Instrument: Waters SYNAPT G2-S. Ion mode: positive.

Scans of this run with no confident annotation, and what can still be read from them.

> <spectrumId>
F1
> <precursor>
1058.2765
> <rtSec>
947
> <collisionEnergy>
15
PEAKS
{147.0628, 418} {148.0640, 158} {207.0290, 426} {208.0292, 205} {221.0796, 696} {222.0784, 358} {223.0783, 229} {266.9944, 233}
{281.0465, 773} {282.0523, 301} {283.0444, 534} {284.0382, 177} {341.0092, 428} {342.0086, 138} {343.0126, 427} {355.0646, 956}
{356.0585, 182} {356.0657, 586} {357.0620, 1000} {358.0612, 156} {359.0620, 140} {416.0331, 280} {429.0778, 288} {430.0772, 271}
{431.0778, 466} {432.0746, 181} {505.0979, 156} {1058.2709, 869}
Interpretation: Likely siloxane background ion. A better scan would help confirm this.

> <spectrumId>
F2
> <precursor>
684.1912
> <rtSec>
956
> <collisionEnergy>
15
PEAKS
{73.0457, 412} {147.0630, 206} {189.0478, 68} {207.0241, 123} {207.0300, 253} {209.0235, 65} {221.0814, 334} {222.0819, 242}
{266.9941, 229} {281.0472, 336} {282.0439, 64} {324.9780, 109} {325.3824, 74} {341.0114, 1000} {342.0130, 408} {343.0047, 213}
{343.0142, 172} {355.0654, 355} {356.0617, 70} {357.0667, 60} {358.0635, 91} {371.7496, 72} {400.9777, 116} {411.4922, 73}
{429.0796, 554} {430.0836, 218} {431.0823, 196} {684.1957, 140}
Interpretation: Likely siloxane background ion.

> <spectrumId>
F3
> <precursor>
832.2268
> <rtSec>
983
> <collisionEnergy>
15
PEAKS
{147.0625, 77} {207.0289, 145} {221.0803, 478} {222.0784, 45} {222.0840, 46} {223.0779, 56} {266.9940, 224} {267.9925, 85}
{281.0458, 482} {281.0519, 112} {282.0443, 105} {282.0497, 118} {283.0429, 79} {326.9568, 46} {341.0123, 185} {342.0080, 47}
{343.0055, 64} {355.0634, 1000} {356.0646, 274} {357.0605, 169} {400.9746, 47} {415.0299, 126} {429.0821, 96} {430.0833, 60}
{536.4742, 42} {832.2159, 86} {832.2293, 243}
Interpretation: Likely siloxane background ion.

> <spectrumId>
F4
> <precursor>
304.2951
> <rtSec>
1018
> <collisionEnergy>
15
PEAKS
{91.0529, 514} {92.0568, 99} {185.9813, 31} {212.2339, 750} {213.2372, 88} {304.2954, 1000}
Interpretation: Candidate ion formulas, none certain: C16H38N3O2+ (score 0.28, explains 57%).

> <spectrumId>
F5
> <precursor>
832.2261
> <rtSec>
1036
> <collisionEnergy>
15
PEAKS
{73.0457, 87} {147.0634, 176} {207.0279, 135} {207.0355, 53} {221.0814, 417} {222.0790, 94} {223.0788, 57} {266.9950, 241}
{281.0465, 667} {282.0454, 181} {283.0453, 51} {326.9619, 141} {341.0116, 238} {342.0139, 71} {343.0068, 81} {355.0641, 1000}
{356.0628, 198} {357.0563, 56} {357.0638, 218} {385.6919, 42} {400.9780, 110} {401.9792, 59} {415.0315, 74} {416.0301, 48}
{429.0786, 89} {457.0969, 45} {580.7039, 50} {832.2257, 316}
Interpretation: Likely siloxane background ion.

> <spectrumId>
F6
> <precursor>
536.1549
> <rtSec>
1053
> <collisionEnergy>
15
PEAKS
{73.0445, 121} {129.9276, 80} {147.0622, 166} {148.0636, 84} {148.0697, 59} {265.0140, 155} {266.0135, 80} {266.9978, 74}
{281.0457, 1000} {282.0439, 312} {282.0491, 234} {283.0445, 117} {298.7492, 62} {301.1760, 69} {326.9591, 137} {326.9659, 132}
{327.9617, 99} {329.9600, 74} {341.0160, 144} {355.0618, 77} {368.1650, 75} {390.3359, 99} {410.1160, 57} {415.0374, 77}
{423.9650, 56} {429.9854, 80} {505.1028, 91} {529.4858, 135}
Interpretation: Candidate ion formulas, none certain: C29H25ClF2N3O3+ (score 0.41, explains 84%).

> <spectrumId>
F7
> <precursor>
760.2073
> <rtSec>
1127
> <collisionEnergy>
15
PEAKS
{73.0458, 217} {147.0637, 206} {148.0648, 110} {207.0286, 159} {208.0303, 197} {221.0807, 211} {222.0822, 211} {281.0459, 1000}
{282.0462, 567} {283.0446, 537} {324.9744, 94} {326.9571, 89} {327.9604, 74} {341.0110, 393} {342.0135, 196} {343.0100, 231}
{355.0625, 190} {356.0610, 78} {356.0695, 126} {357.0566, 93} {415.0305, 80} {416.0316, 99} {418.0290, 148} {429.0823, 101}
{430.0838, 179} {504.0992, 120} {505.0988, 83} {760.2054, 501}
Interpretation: Likely siloxane background ion.

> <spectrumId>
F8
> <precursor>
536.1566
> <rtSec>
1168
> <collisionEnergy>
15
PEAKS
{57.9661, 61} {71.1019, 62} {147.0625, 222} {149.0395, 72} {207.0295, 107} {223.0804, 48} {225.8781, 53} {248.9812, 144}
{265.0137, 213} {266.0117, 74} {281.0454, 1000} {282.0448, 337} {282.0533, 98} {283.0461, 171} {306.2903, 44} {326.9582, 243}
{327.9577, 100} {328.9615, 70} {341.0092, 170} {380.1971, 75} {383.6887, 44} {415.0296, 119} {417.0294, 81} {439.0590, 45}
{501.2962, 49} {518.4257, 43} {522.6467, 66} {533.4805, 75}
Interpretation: Likely siloxane background ion. A better scan would help confirm this.

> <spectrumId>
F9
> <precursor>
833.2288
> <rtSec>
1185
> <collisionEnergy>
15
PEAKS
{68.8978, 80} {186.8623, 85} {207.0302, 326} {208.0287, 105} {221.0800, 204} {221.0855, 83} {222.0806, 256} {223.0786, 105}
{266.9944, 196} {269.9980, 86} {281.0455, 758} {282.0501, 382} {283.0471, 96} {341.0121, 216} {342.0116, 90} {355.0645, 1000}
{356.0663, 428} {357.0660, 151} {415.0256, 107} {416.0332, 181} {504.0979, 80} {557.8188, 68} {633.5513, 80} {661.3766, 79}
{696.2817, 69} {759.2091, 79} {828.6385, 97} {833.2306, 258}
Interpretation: Likely siloxane background ion. A better scan would help confirm this.

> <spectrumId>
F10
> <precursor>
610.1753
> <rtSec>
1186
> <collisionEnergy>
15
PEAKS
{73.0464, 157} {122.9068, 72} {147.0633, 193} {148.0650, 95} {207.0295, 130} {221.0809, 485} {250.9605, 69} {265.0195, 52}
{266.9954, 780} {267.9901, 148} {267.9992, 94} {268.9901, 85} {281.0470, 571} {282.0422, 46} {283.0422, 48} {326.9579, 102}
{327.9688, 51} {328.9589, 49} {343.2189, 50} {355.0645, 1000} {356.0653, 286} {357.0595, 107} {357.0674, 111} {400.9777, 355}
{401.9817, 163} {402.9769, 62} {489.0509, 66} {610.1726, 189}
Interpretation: Likely siloxane background ion. A better scan would help confirm this.

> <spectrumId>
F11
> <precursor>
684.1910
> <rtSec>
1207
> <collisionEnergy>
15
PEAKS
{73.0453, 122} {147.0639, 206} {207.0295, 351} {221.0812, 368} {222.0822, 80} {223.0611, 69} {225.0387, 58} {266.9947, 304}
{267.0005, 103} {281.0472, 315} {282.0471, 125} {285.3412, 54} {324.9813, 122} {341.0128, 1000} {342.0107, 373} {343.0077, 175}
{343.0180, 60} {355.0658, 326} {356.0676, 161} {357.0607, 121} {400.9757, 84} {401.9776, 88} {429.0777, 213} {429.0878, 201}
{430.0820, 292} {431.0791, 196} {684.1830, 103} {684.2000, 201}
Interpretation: Likely siloxane background ion.

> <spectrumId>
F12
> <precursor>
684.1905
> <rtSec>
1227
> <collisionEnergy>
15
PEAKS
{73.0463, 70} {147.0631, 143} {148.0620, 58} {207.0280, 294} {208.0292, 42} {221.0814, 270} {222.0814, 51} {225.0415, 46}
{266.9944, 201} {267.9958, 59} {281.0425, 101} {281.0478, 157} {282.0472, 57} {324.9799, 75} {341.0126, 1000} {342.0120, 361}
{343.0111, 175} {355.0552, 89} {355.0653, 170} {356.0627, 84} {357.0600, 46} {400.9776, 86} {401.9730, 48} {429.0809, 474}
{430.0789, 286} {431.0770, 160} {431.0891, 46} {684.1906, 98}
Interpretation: Likely siloxane background ion.

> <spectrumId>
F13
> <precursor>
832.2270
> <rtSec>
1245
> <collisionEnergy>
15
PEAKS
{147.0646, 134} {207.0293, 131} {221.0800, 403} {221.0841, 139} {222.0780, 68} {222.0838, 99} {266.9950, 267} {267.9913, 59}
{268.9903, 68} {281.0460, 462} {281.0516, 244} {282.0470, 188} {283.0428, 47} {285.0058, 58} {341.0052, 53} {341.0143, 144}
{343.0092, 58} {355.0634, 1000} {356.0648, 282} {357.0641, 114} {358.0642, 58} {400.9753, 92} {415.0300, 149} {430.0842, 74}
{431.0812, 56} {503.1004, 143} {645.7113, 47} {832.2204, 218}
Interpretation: Likely siloxane background ion. A better scan would help confirm this.

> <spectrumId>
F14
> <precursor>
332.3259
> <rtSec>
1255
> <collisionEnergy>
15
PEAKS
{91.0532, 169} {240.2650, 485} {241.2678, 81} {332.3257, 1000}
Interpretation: Candidate ion formulas, none certain: C18H42N3O2+ (score 0.11, explains 83%).

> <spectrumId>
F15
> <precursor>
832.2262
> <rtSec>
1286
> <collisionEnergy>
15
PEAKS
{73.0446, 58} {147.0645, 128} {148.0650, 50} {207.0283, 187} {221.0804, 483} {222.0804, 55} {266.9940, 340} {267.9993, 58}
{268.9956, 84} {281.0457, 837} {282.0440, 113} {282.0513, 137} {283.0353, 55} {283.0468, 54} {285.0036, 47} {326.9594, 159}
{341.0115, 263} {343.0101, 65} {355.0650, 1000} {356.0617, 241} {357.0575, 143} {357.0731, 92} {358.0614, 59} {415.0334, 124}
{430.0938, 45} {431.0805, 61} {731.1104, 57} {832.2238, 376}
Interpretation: Likely siloxane background ion.
